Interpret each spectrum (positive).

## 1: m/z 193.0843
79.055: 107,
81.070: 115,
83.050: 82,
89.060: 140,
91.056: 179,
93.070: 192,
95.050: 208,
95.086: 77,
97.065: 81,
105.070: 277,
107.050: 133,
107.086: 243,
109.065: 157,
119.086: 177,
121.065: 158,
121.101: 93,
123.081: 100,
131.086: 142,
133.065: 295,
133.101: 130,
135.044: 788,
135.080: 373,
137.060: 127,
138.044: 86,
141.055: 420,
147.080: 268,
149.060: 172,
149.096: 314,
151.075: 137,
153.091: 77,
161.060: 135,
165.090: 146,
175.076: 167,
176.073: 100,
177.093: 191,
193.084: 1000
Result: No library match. No confident formula. Precursor loses CO to 165.090, CH2O2 to 147.080. Fragments with one fitting formula: 141.055 C7H9O3+, 137.060 C8H9O2+, 131.086 C10H11+, 121.065 C8H9O+, 119.086 C9H11+, 109.065 C7H9O+, 107.086 C8H11+, 105.070 C8H9+, 97.065 C6H9O+, 95.086 C7H11+, 95.050 C6H7O+, 93.070 C7H9+, 89.060 C4H9O2+, 81.070 C6H9+, 79.055 C6H7+. Possible markers: 89.060 (polyethylene glycol unit). RT = 1.6 min

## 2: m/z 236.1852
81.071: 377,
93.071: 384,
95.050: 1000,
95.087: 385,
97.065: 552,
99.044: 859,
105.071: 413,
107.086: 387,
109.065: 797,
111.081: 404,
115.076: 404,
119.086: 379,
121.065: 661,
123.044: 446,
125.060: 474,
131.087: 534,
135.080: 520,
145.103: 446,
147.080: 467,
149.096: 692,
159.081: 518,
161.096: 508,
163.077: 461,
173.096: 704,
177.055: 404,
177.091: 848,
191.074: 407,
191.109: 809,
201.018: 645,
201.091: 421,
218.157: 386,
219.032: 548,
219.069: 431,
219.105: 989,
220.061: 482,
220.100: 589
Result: Best ion formula, uncertain: C11H26NO4+. Another ion of the same compound would help confirm this. RT = 1.7 min

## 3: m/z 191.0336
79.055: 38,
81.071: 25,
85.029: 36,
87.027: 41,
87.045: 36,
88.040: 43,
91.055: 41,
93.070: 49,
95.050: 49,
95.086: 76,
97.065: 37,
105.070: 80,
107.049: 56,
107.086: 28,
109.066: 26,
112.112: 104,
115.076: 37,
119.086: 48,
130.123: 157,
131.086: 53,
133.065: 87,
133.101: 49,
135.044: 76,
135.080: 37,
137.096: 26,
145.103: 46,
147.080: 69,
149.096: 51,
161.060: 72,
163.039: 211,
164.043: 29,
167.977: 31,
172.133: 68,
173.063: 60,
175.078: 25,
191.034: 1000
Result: Composition C10H7O4+; not identified further. RT = 1.7 min

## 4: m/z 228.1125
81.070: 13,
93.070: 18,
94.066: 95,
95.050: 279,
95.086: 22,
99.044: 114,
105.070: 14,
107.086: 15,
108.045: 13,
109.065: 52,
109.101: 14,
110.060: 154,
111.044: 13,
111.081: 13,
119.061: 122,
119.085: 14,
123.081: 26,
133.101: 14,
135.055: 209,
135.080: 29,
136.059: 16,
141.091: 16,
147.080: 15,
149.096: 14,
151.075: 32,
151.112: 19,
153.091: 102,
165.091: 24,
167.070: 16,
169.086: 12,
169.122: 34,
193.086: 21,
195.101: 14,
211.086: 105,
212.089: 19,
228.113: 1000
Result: Ion C13H14N3O+, likely [M+H]+ of C13H13N3O; structure open. Confidence 0.77. RT = 1.8 min.
Annotated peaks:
- 228.113 precursor
- 147.080 C10H11O+ loss of C3H3N3
- 135.055 C7H7N2O+ loss of C6H7N
- 119.085 C9H11+
- 119.061 C7H7N2+
- 111.081 C7H11O+
- 110.060 C6H8NO+
- 109.065 C7H9O+
- 108.045 C6H6NO+
- 107.086 C8H11+
- 105.070 C8H9+
- 95.086 C7H11+
- 95.050 C6H7O+
- 94.066 C6H8N+
- 93.070 C7H9+
- 81.070 C6H9+

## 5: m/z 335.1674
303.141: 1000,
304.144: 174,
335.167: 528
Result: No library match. Candidate ion formulas, none certain: C19H27O3S+ 0.42. Precursor loses CH4O to 303.141. RT = 1.8 min

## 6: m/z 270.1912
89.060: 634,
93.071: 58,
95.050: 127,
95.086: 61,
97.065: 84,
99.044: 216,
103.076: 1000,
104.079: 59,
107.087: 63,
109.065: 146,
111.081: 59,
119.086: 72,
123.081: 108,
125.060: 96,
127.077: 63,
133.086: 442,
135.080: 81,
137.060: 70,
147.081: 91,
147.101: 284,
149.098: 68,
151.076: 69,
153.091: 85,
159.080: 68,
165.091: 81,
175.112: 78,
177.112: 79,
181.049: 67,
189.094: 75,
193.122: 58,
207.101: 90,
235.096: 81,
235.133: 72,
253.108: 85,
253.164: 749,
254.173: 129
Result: [M+NH4]+ of C11H24O6; best candidate, uncertain: 2,5,8,11,14-Pentaoxahexadecan-16-ol, COCCOCCOCCOCCOCCO. Confidence 0.70. RT = 1.8 min.
Possible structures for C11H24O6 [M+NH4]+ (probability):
- 0.70 2,5,8,11,14-Pentaoxahexadecan-16-ol, COCCOCCOCCOCCOCCO
- 0.30 none of these
Annotated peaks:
- 253.164 C11H25O6+ loss of NH3
- 177.112 C8H17O4+ loss of C3H11NO2
- 153.091 C9H13O2+
- 147.101 C7H15O3+
- 147.081 C10H11O+
- 137.060 C8H9O2+
- 125.060 C7H9O2+
- 119.086 C9H11+
- 111.081 C7H11O+
- 109.065 C7H9O+
- 103.076 C5H11O2+
- 99.044 C5H7O2+
- 97.065 C6H9O+
- 95.086 C7H11+
- 95.050 C6H7O+
- 89.060 C4H9O2+

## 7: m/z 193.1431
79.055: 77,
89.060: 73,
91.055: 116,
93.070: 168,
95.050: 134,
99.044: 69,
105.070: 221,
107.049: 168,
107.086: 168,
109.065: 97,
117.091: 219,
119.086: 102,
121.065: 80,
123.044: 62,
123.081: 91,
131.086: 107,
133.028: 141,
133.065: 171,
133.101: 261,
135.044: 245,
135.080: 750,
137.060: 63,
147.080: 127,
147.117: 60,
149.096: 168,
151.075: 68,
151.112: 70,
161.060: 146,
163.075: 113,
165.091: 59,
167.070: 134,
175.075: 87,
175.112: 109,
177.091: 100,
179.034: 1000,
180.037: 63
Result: Ion C9H21O4+, likely [M+H]+ of C9H20O4; structure open. Much of the strong signal is not assigned to this ion. RT = 1.9 min

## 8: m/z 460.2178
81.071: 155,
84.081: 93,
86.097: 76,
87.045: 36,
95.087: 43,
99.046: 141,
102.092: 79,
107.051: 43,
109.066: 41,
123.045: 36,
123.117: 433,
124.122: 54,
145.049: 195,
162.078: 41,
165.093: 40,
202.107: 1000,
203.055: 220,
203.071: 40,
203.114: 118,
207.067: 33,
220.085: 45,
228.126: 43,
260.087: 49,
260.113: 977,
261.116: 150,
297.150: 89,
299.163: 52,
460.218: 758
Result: Best ion formula, uncertain: C21H34NO10+. Confidence 0.58. RT = 2.0 min.
Possible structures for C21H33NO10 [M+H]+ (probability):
- 0.11 CC1(C)CC(OC(=O)CCC(=O)O)CC(C)(C)N1CCOC(=O)CCC(=O)OCC(=O)O (in silico)
- 0.89 none of these
Annotated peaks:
- 460.218 precursor
- 297.150 C19H21O3+
- 260.113 C11H18NO6+
- 203.071 C12H11O3+
- 203.055 C8H11O6+
- 202.107 C9H16NO4+
- 145.049 C6H9O4+
- 123.117 C9H15+
- 102.092 C5H12NO+
- 86.097 C5H12N+
- 84.081 C5H10N+

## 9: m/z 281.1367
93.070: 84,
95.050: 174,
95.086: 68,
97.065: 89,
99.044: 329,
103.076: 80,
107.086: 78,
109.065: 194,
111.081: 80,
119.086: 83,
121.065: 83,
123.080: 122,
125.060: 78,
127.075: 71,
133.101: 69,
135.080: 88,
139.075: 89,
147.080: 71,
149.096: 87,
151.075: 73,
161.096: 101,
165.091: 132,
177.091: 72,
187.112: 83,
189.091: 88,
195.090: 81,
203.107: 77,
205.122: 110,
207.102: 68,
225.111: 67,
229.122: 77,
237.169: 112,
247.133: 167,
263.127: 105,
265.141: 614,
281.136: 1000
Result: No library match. Candidate ion formulas, none certain: C13H22NaO5+ 0.13. Precursor loses H2O to 263.127. Fragments with one fitting formula: 127.075 C7H11O2+, 125.060 C7H9O2+, 121.065 C8H9O+, 119.086 C9H11+, 111.081 C7H11O+, 109.065 C7H9O+, 107.086 C8H11+, 103.076 C5H11O2+, 99.044 C5H7O2+, 97.065 C6H9O+, 95.086 C7H11+, 95.050 C6H7O+, 93.070 C7H9+. RT = 2.1 min

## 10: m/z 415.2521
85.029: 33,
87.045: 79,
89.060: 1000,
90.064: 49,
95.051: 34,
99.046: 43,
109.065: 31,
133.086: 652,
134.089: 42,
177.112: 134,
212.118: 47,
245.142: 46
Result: Likely Nonaethylene glycol, OCCOCCOCCOCCOCCOCCOCCOCCOCCO (C18H38O10, [M+H]+). Likely class: Organooxygen compounds. Confidence 0.89. RT = 2.2 min.
Possible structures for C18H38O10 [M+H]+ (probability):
- 0.89 Nonaethylene glycol, OCCOCCOCCOCCOCCOCCOCCOCCOCCO
- 0.11 none of these
Annotated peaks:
- 177.112 C8H17O4+ (piece *CCOCCOCCOCCO)
- 89.060 C4H9O2+ (piece *CCOCCO)
- 87.045 C4H7O2+

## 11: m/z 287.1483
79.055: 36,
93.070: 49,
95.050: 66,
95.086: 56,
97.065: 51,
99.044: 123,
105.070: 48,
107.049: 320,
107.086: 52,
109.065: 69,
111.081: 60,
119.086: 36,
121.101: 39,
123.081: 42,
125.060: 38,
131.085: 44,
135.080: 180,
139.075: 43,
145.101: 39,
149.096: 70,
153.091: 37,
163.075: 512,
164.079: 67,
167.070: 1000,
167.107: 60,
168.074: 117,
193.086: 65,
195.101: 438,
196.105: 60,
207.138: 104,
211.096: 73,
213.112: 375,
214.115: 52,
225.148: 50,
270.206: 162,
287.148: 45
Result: Ion C14H23O6+, likely [M+H]+ of C14H22O6; structure open. Confidence 0.85. RT = 2.3 min.
Possible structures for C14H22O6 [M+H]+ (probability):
- 0.13 COc1cc(CCCO)cc(OC)c1OC(CO)CO
- 0.87 none of these
Annotated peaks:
- 287.148 precursor
- 225.148 C13H21O3+ loss of CH2O3
- 213.112 C11H17O4+ loss of C3H6O2
- 211.096 C11H15O4+ loss of C3H8O2
- 207.138 C13H19O2+ loss of CH4O4
- 195.101 C11H15O3+ loss of C3H8O3
- 193.086 C11H13O3+ loss of C3H10O3
- 167.107 C10H15O2+
- 167.070 C9H11O3+
- 139.075 C8H11O2+
- 131.085 C10H11+
- 111.081 C7H11O+
- 109.065 C7H9O+
- 107.086 C8H11+
- 107.049 C7H7O+
- 105.070 C8H9+
- 99.044 C5H7O2+
- 97.065 C6H9O+
- 95.086 C7H11+
- 95.050 C6H7O+
- 93.070 C7H9+

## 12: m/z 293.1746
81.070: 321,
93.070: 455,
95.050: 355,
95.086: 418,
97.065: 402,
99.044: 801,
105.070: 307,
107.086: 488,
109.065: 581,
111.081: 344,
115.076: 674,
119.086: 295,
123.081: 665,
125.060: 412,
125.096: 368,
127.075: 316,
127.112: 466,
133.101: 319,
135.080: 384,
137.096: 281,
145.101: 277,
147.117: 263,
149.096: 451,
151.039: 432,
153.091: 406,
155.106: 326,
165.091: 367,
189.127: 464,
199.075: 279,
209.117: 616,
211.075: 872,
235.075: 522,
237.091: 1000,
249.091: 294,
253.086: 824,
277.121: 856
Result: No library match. No confident formula. Precursor loses C6H10O4 to 147.117. Fragments with one fitting formula: 155.106 C9H15O2+, 147.117 C11H15+, 145.101 C11H13+, 137.096 C9H13O+, 127.112 C8H15O+, 127.075 C7H11O2+, 125.060 C7H9O2+, 119.086 C9H11+, 115.076 C6H11O2+, 111.081 C7H11O+, 109.065 C7H9O+, 107.086 C8H11+, 105.070 C8H9+, 99.044 C5H7O2+, 97.065 C6H9O+, 95.086 C7H11+, 95.050 C6H7O+, 93.070 C7H9+, 81.070 C6H9+. RT = 2.4 min

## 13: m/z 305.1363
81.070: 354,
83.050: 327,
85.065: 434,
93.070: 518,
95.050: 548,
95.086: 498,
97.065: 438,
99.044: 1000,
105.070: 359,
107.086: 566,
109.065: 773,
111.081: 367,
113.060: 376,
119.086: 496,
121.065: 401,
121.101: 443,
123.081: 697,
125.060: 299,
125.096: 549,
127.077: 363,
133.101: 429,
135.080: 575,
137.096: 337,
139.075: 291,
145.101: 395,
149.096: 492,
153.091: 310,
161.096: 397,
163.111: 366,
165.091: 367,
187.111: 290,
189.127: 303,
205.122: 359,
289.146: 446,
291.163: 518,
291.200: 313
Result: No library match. No confident formula. Fragments with one fitting formula: 145.101 C11H13+, 137.096 C9H13O+, 125.060 C7H9O2+, 121.065 C8H9O+, 119.086 C9H11+, 113.060 C6H9O2+, 111.081 C7H11O+, 109.065 C7H9O+, 107.086 C8H11+, 105.070 C8H9+, 99.044 C5H7O2+, 97.065 C6H9O+, 95.086 C7H11+, 95.050 C6H7O+, 93.070 C7H9+, 85.065 C5H9O+, 83.050 C5H7O+, 81.070 C6H9+. RT = 2.8 min

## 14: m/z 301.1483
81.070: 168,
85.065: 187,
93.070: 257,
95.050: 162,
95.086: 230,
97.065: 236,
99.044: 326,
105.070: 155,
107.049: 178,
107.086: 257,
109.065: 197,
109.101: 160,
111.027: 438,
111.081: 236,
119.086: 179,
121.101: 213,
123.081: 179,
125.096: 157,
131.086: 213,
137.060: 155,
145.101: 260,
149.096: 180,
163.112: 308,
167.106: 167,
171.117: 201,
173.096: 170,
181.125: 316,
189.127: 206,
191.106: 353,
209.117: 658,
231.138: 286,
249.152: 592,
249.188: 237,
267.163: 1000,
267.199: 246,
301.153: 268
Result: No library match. No confident formula. Fragments with one fitting formula: 171.117 C13H15+, 163.112 C11H15O+, 145.101 C11H13+, 131.086 C10H11+, 119.086 C9H11+, 111.081 C7H11O+, 109.101 C8H13+, 109.065 C7H9O+, 107.086 C8H11+, 107.049 C7H7O+, 105.070 C8H9+, 99.044 C5H7O2+, 97.065 C6H9O+, 95.086 C7H11+, 95.050 C6H7O+, 93.070 C7H9+, 85.065 C5H9O+, 81.070 C6H9+. RT = 2.9 min

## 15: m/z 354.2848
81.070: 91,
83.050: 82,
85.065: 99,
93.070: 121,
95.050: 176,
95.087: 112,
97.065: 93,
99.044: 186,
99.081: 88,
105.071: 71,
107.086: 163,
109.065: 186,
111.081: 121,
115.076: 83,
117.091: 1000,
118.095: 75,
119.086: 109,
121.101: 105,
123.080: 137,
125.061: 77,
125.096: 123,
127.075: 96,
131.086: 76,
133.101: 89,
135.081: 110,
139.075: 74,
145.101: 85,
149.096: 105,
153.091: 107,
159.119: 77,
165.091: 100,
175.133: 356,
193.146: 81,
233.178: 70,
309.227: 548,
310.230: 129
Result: Ion C17H40NO6+, likely [M+NH4]+ of C17H36O6; structure open. Confidence 0.90. RT = 2.9 min.
Possible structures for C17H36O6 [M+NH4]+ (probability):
- 0.17 CCOCC(C)OCC(C)OCC(C)OCC(C)OCC(C)O
- 0.05 CCOC(C)COC(C)COC(C)COC(C)COC(C)CO
- 0.78 none of these
Annotated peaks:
- 309.227 C15H33O6+ loss of C2H7N
- 175.133 C9H19O3+
- 165.091 C10H13O2+
- 153.091 C9H13O2+
- 145.101 C11H13+
- 139.075 C8H11O2+
- 131.086 C10H11+
- 127.075 C7H11O2+
- 119.086 C9H11+
- 117.091 C6H13O2+
- 115.076 C6H11O2+
- 111.081 C7H11O+
- 109.065 C7H9O+
- 107.086 C8H11+
- 99.081 C6H11O+
- 99.044 C5H7O2+
- 97.065 C6H9O+
- 95.050 C6H7O+
- 93.070 C7H9+
- 85.065 C5H9O+
- 83.050 C5H7O+
- 81.070 C6H9+

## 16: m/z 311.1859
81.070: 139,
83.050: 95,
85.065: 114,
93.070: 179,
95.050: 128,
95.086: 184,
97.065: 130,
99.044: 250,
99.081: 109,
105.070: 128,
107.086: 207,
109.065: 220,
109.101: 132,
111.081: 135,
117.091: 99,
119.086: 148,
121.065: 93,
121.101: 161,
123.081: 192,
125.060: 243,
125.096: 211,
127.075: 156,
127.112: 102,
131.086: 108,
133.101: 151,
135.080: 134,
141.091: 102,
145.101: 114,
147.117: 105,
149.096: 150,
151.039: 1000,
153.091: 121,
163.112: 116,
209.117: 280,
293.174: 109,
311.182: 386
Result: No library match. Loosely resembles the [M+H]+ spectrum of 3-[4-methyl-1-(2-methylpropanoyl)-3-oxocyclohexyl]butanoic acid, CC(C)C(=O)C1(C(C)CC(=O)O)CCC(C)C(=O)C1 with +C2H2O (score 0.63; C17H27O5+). Candidate ion formulas, none certain: C17H27O5+ 0.78. Under C17H27O5+: assigned ions: 293.174 C17H25O4+, 209.117 C12H17O3+, 163.112 C11H15O+, 153.091 C9H13O2+, 151.039 C8H7O3+, 147.117 C11H15+, 145.101 C11H13+, 141.091 C8H13O2+, 131.086 C10H11+, 127.112 C8H15O+, 127.075 C7H11O2+, 125.060 C7H9O2+, 121.065 C8H9O+, 119.086 C9H11+, 117.091 C6H13O2+, 111.081 C7H11O+, 109.101 C8H13+, 109.065 C7H9O+, 107.086 C8H11+, 105.070 C8H9+, 99.081 C6H11O+, 99.044 C5H7O2+, 97.065 C6H9O+, 95.086 C7H11+, 95.050 C6H7O+, 93.070 C7H9+, 85.065 C5H9O+, 83.050 C5H7O+, 81.070 C6H9+. RT = 2.9 min

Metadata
Organism listed for the study: Bike
MS platform: Q Exactive
Preparation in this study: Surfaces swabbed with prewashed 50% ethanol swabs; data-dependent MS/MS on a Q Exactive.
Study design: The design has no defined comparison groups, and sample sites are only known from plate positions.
Setting: bike and helmet surfaces
Material: swab of bike, helmet or lock surface
Extract: 50% ethanol swab
Project: Wide MS Course Human Habitat Group 1
